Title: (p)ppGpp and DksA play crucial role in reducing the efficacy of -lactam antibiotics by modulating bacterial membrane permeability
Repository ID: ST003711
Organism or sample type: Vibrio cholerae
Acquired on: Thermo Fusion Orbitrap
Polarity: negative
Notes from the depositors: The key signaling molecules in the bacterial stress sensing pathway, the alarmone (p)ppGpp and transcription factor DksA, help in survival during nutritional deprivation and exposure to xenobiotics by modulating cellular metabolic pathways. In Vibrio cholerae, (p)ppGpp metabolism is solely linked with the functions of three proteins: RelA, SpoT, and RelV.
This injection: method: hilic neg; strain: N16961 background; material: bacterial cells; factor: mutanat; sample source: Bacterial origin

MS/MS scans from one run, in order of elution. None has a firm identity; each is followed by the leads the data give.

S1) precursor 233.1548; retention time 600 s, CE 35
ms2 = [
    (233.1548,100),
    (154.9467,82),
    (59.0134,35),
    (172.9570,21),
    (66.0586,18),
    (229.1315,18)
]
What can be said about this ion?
Best ion formula, uncertain: C15H21O2-. Some main peaks are unassigned, so the spectrum may be mixed.

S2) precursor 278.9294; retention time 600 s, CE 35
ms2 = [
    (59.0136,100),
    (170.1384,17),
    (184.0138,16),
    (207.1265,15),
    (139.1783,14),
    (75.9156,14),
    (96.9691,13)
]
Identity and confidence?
Reads as salt cluster ion (C4H6O8ClNaK-). A better scan would help confirm this. (p = 0.94)

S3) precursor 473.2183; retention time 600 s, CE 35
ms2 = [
    (59.0135,100,"C2H3O2-"),
    (73.8850,11),
    (282.9042,9),
    (72.0208,8)
]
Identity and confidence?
Best ion formula, uncertain: C26H33O8-. (p = 0.64)
